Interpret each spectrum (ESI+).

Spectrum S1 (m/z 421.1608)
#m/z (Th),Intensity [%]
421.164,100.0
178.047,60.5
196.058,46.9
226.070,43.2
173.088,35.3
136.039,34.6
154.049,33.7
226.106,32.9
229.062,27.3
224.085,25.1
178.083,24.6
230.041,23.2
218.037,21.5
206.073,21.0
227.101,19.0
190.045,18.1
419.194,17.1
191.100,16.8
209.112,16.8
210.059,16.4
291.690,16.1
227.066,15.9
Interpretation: Formula candidates: C17H29N2O8S+ (score 0.10, explains 92%). RT = 2.1 min

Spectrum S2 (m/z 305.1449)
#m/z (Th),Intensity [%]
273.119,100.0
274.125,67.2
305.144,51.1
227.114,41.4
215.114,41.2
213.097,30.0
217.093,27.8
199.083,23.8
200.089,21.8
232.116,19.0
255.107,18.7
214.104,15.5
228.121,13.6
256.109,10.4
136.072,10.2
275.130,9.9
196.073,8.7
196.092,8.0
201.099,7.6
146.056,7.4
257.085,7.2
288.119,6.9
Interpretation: Formula candidates: C11H21N4O6+ (score 0.67, explains 93%). Top candidate: [M+H]+ of C11H20N4O6. If C11H21N4O6+: peaks explained: 273.119 C10H17N4O5+, 227.114 C9H15N4O3+. Mass differences fit CH4O to 273.119. RT = 2.2 min

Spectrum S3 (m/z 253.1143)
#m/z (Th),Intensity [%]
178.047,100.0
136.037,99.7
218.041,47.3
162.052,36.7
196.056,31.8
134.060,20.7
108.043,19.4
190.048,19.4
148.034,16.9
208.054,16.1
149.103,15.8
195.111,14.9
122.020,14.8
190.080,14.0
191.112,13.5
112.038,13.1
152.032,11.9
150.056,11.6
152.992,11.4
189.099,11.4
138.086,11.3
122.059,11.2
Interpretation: Mass differences fit CH2O2 + H2O to 189.099, C3H9NO2 to 162.052. RT = 2.2 min

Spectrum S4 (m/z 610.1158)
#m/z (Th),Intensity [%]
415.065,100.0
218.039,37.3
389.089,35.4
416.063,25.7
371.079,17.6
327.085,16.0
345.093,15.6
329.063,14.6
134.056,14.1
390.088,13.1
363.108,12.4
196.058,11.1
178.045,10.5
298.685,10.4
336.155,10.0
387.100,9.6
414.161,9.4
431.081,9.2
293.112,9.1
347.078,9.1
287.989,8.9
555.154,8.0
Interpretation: Formula candidates: C29H24NO14+ (score 0.13, explains 92%). RT = 2.2 min

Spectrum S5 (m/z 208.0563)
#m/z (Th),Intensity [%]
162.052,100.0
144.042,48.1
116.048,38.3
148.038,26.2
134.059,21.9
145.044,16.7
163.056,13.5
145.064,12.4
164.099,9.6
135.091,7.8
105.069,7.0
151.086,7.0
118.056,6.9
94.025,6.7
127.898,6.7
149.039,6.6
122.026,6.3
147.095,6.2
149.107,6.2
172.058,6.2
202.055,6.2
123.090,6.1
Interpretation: Mass differences fit CH2O2 to 162.052, CH2O2 + H2O to 144.042. RT = 2.2 min

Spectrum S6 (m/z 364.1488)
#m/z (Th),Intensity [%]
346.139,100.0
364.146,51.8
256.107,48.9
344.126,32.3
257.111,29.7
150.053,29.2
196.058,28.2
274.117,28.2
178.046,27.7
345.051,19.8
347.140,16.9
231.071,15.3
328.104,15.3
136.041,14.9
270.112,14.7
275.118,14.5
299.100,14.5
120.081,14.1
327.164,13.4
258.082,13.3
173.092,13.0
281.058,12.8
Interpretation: Formula candidates: C17H22N3O6+ (score 0.69, explains 83%). Top candidate: [M+H]+ of C17H21N3O6. If C17H22N3O6+: fragments: 346.139 C17H20N3O5+, 257.111 C11H17N2O5+, 256.107 C14H14N3O2+. Mass differences fit H2O to 346.139. RT = 2.3 min

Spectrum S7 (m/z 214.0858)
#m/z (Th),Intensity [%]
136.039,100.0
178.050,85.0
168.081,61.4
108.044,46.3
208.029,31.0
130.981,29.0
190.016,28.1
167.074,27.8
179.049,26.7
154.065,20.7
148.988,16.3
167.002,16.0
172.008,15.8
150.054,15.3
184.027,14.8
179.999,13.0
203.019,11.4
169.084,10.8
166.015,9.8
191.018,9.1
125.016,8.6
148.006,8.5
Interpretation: C13H12NO2+; most likely C13H11NO2 as [M+H]+. No structure assigned. A better scan would help confirm this. RT = 2.3 min.
Possible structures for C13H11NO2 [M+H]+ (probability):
  5-(1H-indol-3-yl)penta-2,4-dienoic acid, O=C(O)C=CC=Cc1c[nH]c2ccccc12, p=0.07
  2-(3H-pyrrolo[1,2-a]indol-3-yl)acetic acid, O=C(O)CC1C=Cn2c1cc1ccccc12, p=0.04
  not listed, p=0.89

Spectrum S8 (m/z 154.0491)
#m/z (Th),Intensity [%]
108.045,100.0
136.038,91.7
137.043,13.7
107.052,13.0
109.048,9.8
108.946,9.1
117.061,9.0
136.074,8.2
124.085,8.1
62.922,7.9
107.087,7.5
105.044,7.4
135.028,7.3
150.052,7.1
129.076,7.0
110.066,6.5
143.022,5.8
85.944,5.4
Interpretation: C7H8NO3+; most likely C7H7NO3 as [M+H]+. No structure assigned. A better scan would help confirm this. RT = 2.4 min.
Possible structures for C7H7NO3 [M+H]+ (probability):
  5-Aminosalicylic acid, Nc1ccc(O)c(C(=O)O)c1, p=0.15
  O=C1C=CC(CO)=CC1=NO, p=0.08
  2-Amino-5-hydroxybenzoic acid, Nc1ccc(O)cc1C(=O)O, p=0.08
  3-Hydroxyanthranilic acid, Nc1c(O)cccc1C(=O)O, p=0.07
  4-methyl-2-nitrophenol, Cc1ccc(O)c([N+](=O)[O-])c1, p=0.05
  not listed, p=0.57

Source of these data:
Species: Homo sapiens
Acquired on: maXis
Study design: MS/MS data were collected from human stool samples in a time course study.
Method: maXis instrument, MS/MS
Material: stool
Study: Human Stool Study from Human Stool
